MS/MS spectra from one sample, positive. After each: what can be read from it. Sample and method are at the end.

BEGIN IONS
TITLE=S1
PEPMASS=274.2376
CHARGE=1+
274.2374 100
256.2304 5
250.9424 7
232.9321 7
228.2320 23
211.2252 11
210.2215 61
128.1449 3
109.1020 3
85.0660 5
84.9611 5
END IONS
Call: Ion C15H32NO3+, likely [M+H]+ of C15H31NO3; structure open. A better scan would help confirm this. Estimated probability 0.75. Eluted at 3.7 min.
Fragment ions: m/z 85.0660 C5H9O+; m/z 109.1020 C8H13+; m/z 128.1449 C8H18N+; m/z 210.2215 C14H28N+; m/z 228.2320 C14H30NO+; m/z 274.2374 C15H32NO3+ (precursor)

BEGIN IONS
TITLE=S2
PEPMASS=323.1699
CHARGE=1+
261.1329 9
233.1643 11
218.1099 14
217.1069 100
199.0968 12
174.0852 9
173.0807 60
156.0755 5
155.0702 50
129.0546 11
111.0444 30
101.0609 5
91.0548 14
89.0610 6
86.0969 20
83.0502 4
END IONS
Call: By mass alone: 101.0609 C5H9O2+, 91.0548 C7H7+, 89.0610 C4H9O2+, 86.0969 C5H12N+. Formula: undetermined. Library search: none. Eluted at 3.7 min.

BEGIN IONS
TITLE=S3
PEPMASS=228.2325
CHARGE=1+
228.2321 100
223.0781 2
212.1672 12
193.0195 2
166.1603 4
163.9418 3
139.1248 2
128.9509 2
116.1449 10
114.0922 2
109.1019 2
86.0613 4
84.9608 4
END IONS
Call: Tentative composition C14H30NO+. A better scan would help confirm this. Eluted at 3.7 min.

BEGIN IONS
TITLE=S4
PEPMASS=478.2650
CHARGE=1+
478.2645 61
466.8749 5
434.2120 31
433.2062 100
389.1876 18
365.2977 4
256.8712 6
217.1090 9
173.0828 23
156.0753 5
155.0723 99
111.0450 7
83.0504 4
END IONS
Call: Tentative composition C22H40NO10+. Another ion of the same compound would help confirm this. Eluted at 3.7 min.

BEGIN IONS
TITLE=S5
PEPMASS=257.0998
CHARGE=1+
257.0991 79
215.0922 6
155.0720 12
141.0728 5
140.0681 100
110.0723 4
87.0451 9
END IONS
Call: Composition C10H18NaO6+; not identified further. Another ion of the same compound would help confirm this. Eluted at 3.7 min.

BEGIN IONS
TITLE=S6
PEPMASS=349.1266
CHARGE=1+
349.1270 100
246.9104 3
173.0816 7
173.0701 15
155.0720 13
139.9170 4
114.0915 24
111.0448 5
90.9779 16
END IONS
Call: By mass alone: 155.0720 C8H11O3+, 111.0448 C6H7O2+. Formula: undetermined. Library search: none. Eluted at 3.7 min.

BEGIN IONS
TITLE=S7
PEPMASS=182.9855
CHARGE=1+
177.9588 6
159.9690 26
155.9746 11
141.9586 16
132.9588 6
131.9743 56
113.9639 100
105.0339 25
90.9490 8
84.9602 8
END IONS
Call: Likely inorganic or metal-containing ion. Estimated probability 0.80. Eluted at 3.7 min.

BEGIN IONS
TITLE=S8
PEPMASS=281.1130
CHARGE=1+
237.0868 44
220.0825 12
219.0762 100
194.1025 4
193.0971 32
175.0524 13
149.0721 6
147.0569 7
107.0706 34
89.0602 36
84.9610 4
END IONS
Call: By mass alone: 107.0706 C4H11O3+, 89.0602 C4H9O2+. Formula candidates: C13H17N2O5+ (score 0.29, explains 71%). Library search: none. Eluted at 3.7 min.

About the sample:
Sample origin: Homo sapiens
Mass spectrometer: Q Exactive
Preparation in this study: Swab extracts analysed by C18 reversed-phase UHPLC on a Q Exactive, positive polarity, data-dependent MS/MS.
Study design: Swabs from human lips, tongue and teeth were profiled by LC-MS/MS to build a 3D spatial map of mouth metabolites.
Material: mouth swab
Method: C18 RP-UHPLC, Q Exactive, positive mode
Title: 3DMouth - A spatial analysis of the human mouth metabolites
